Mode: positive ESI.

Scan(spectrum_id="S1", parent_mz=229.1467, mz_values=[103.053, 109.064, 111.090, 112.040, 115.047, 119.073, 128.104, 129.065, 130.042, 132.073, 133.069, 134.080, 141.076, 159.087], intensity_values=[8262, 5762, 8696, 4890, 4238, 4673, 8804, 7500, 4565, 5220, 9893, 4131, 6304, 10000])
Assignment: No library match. No confident formula. Retention time: 10.8 min.

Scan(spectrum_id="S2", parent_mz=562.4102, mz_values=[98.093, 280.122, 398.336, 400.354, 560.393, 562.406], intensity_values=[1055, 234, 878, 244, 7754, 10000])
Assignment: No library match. Tentative formulas, best first: C33H56NO6+ 0.23. Retention time: 11.0 min.

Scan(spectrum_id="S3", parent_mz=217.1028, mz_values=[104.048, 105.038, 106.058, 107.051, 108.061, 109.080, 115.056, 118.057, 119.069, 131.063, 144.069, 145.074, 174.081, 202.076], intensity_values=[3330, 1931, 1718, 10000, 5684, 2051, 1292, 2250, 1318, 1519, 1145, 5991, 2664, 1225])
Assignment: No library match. No confident formula. Fragments with one fitting formula: 119.069 C5H11O3+. Retention time: 11.0 min.

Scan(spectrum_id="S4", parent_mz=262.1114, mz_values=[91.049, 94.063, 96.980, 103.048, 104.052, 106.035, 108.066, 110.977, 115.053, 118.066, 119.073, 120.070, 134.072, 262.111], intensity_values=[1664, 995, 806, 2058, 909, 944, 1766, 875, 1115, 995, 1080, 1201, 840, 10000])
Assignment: Tentative composition C12H16N5S+. Another ion of the same compound would help confirm this. Retention time: 11.2 min.

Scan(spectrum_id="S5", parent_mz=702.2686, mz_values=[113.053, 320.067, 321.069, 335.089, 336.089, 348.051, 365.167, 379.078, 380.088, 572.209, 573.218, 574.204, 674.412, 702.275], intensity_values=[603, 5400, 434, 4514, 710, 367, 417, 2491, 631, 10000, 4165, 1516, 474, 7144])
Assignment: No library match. No confident formula. Mass differences fit C5H7NO3 to 573.218. Retention time: 11.3 min.

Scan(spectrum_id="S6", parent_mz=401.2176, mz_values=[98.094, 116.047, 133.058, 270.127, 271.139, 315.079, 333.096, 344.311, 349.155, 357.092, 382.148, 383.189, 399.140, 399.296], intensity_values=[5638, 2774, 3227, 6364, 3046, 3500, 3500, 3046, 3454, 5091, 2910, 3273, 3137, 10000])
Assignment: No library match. No confident formula. Fragments with one fitting formula: 98.094 C6H12N+. Retention time: 11.4 min.

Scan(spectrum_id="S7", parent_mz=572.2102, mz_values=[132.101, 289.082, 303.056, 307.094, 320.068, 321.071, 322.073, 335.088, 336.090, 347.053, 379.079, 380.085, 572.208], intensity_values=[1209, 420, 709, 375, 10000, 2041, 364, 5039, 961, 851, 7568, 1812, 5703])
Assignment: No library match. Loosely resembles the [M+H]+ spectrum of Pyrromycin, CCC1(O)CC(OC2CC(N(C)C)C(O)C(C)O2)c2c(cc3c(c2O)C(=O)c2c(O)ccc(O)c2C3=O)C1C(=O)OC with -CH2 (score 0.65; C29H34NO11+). Tentative formulas, best first: C33H34NO6S+ 0.10. Retention time: 11.4 min.

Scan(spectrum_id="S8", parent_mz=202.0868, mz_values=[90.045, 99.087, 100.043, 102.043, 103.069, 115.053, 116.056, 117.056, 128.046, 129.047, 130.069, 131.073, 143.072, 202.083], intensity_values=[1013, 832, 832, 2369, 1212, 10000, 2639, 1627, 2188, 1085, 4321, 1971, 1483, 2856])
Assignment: Tentative composition C12H12NO2+. Retention time: 11.4 min.

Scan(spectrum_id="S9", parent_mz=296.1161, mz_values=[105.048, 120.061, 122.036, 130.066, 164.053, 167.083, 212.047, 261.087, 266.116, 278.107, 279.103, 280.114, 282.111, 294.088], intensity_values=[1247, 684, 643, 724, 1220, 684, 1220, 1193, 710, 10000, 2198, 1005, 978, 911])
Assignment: Tentative composition C14H19ClN3O2+. Estimated probability 0.58. Retention time: 11.4 min.
Ranked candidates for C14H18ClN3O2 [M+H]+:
  Cn1c(CCCC(=O)O)nc2cc(NCCCl)ccc21 (0.38)
  something else (0.62)

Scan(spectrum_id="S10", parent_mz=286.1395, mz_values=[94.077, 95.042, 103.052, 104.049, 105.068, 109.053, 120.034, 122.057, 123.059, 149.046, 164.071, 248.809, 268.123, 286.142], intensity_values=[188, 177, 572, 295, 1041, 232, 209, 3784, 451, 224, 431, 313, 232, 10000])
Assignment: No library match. Tentative formulas, best first: C12H20N3O5+ 0.16. Retention time: 11.5 min.

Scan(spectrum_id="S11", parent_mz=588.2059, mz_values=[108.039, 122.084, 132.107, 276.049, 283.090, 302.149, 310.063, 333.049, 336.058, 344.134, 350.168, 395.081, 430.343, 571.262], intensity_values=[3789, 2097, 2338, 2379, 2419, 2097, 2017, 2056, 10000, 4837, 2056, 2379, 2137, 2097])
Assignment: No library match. No confident formula. Retention time: 11.6 min.

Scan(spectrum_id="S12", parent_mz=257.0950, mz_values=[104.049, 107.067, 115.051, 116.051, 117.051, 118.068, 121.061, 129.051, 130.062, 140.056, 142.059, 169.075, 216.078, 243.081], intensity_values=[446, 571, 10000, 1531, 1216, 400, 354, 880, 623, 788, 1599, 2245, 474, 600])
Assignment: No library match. Tentative formulas, best first: C11H17N2O3S+ 0.19. Fragments with one fitting formula: 142.059 C5H8N3O2+. Retention time: 11.6 min.

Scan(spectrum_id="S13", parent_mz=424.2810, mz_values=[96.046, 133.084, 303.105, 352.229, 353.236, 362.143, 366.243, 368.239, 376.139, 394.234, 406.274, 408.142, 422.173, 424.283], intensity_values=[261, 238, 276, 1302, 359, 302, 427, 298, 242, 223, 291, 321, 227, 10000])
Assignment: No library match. Tentative formulas, best first: C27H38NO3+ 0.30. Fragments with one fitting formula: 96.046 C5H6NO+. Retention time: 11.6 min.

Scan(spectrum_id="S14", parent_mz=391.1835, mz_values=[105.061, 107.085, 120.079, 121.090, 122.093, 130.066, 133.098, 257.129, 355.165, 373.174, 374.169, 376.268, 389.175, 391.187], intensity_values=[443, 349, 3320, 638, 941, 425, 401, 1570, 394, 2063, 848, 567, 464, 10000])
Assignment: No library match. Tentative formulas, best first: C18H28N2NaO6+ 0.32. Retention time: 11.6 min.

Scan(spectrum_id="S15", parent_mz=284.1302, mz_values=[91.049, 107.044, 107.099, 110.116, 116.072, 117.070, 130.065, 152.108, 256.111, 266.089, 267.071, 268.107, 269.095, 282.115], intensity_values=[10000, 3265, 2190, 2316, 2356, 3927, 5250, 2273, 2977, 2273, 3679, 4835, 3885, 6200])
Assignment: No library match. No confident formula. Fragments with one fitting formula: 152.108 C9H14NO+. Retention time: 11.7 min.

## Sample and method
Organism: Bacillus velezensis
MS platform: micrOTOF-Q II
Study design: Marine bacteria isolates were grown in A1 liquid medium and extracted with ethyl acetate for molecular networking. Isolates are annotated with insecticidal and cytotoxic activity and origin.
Sample: method: C18 reverse phase, ESI positive, micrOTOF-Q II; material: bacterial culture extract; insecticidal activity class: C; medium: A1 liquid medium; extract: ethyl acetate
Project: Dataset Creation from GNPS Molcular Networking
